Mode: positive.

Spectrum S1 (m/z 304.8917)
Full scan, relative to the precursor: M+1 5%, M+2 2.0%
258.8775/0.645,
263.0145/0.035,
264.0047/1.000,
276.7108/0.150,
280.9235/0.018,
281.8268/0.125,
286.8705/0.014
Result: Likely inorganic or metal-containing ion. Estimated probability 0.65. Observed at 4 s. Energy setting: 35.

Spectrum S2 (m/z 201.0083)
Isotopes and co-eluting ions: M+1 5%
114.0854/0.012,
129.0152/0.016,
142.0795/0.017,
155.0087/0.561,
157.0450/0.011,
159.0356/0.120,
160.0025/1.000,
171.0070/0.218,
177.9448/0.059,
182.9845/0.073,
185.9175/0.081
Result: Likely inorganic or metal-containing ion. A better scan would help confirm this. Estimated probability 0.78. Observed at 6 s. Energy setting: 35.

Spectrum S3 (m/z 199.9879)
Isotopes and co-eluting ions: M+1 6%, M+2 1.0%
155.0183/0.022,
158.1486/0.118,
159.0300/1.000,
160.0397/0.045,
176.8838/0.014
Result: Likely inorganic or metal-containing ion. A better scan would help confirm this. Estimated probability 0.78. Observed at 8 s. Energy setting: 35.

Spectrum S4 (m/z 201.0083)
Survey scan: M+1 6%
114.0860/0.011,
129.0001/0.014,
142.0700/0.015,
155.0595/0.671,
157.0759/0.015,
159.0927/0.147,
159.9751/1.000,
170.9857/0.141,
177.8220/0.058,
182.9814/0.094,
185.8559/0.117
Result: Likely inorganic or metal-containing ion. A better scan would help confirm this. Estimated probability 0.78. Observed at 36 s. Energy setting: 35.

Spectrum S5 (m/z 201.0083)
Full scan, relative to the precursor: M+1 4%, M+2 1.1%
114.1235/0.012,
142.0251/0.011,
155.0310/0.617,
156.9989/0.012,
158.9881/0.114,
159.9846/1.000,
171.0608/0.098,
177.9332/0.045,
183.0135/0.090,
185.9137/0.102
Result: Likely inorganic or metal-containing ion. A better scan would help confirm this. Estimated probability 0.78. Observed at 62 s. Energy setting: 35.

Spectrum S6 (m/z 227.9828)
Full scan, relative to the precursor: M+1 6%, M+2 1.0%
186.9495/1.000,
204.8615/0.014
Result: Likely inorganic or metal-containing ion. A better scan would help confirm this. Estimated probability 0.78. Observed at 79 s. Energy setting: 35.

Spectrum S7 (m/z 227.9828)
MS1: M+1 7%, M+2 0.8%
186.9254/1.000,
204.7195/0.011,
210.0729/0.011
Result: Likely inorganic or metal-containing ion. A better scan would help confirm this. Estimated probability 0.78. Observed at 84 s. Energy setting: 35.

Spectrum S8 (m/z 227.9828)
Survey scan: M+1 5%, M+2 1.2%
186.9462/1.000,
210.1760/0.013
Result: Likely inorganic or metal-containing ion. A better scan would help confirm this. Estimated probability 0.78. Observed at 93 s. Energy setting: 35.

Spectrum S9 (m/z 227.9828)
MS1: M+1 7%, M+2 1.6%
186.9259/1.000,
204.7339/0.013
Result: Likely inorganic or metal-containing ion. A better scan would help confirm this. Estimated probability 0.78. Observed at 100 s. Energy setting: 35.

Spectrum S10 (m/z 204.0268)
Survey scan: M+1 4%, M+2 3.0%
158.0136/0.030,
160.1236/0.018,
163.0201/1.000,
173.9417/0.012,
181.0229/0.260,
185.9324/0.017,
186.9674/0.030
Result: Likely inorganic or metal-containing ion. A better scan would help confirm this. Estimated probability 0.78. Observed at 176 s. Energy setting: 35.

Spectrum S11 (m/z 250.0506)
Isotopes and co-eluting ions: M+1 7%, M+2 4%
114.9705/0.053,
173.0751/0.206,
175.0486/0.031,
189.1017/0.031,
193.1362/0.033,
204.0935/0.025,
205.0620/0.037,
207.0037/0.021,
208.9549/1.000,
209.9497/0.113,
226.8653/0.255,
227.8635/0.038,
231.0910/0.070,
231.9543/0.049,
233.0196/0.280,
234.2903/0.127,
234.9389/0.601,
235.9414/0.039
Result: Likely inorganic or metal-containing ion. A better scan would help confirm this. Estimated probability 0.78. Observed at 244 s. Energy setting: 35.

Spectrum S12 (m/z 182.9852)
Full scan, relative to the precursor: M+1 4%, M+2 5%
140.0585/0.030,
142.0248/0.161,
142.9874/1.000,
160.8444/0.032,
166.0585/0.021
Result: Likely inorganic or metal-containing ion. A better scan would help confirm this. Estimated probability 0.78. Observed at 284 s. Energy setting: 35.

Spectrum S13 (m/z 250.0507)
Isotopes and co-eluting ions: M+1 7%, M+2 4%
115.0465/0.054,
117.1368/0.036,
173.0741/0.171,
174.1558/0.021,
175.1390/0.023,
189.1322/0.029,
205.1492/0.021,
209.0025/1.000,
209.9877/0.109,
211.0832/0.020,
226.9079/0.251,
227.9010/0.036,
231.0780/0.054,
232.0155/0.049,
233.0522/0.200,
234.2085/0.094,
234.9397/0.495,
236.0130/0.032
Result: Likely inorganic or metal-containing ion. A better scan would help confirm this. Estimated probability 0.78. Observed at 293 s. Energy setting: 35.

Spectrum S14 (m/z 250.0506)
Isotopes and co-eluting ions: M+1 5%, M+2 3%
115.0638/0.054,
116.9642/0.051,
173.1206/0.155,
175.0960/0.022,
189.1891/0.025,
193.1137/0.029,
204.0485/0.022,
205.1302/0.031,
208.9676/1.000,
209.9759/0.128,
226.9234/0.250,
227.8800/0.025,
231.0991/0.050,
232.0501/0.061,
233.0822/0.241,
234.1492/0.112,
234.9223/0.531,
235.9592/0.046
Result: Likely inorganic or metal-containing ion. A better scan would help confirm this. Estimated probability 0.78. Observed at 334 s. Energy setting: 35.

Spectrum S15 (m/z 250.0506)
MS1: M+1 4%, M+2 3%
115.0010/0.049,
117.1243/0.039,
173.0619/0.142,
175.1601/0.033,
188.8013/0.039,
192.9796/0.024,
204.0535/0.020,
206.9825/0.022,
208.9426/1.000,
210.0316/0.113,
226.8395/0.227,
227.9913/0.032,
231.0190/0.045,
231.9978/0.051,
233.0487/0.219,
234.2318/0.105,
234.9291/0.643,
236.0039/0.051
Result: Likely inorganic or metal-containing ion. A better scan would help confirm this. Estimated probability 0.78. Observed at 368 s. Energy setting: 35.

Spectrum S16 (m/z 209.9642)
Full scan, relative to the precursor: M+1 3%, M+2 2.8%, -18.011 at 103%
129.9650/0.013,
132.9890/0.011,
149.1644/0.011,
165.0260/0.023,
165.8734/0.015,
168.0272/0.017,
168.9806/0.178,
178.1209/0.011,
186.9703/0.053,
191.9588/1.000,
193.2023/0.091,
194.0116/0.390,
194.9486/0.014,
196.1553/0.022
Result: Likely inorganic or metal-containing ion. A better scan would help confirm this. Estimated probability 0.78. Observed at 379 s. Energy setting: 35.

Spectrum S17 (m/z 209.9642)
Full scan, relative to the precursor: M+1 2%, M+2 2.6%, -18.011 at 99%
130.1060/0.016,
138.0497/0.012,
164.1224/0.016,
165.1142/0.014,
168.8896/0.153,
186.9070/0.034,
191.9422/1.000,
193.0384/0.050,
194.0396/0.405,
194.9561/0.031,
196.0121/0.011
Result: Likely inorganic or metal-containing ion. A better scan would help confirm this. Estimated probability 0.78. Observed at 407 s. Energy setting: 35.

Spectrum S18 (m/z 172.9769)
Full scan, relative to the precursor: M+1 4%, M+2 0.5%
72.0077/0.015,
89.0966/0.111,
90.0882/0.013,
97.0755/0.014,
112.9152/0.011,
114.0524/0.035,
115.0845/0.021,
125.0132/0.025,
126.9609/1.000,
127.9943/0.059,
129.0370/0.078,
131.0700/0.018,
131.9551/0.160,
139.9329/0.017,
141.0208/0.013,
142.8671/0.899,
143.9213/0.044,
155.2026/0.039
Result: Likely inorganic or metal-containing ion. A better scan would help confirm this. Estimated probability 0.78. Observed at 429 s. Energy setting: 35.

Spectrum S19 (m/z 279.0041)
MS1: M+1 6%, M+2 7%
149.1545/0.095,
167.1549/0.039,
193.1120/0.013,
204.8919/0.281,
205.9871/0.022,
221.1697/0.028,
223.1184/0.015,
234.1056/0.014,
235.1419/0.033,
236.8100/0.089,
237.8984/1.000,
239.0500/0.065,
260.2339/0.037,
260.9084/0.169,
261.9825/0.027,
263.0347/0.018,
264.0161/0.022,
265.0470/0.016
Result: Likely inorganic or metal-containing ion. A better scan would help confirm this. Estimated probability 0.78. Observed at 474 s. Energy setting: 35.

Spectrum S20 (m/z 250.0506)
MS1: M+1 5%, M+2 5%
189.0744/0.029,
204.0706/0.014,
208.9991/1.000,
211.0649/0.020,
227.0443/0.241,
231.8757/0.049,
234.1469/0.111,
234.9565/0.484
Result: Likely metal adduct ion. Estimated probability 0.52. Observed at 484 s. Energy setting: 35.

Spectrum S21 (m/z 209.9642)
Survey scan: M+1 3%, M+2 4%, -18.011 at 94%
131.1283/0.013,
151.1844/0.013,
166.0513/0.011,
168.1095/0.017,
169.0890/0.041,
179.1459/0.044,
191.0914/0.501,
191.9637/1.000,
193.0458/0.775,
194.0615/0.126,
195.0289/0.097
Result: Likely inorganic or metal-containing ion. A better scan would help confirm this. Estimated probability 0.78. Observed at 546 s. Energy setting: 35.

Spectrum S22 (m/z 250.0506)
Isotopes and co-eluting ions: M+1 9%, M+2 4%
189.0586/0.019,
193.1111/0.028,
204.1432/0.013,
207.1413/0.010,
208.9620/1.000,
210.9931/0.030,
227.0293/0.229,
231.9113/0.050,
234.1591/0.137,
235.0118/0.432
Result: Likely inorganic or metal-containing ion. A better scan would help confirm this. Estimated probability 0.78. Observed at 576 s. Energy setting: 35.

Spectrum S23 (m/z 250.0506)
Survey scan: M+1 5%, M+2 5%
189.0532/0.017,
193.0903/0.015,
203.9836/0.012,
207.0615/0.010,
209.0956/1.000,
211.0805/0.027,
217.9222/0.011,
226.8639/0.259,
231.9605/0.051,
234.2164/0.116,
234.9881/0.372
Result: Likely inorganic or metal-containing ion. A better scan would help confirm this. Estimated probability 0.78. Observed at 637 s. Energy setting: 35.

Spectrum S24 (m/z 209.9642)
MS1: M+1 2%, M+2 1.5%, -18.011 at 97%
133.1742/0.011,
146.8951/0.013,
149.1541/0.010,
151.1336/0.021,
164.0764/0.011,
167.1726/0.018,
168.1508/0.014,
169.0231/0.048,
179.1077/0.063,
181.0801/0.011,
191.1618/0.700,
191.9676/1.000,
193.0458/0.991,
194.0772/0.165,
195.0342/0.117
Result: Likely inorganic or metal-containing ion. A better scan would help confirm this. Estimated probability 0.78. Observed at 639 s. Energy setting: 35.

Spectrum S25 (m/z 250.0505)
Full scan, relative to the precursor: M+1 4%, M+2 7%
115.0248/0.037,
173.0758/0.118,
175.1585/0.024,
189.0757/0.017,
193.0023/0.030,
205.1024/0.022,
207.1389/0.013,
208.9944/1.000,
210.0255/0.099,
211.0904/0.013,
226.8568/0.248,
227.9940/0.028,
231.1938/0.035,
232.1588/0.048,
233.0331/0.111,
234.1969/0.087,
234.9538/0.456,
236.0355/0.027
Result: Likely inorganic or metal-containing ion. A better scan would help confirm this. Estimated probability 0.78. Observed at 779 s. Energy setting: 35.

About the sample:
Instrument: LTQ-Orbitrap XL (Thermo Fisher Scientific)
Sample: blank injection
Data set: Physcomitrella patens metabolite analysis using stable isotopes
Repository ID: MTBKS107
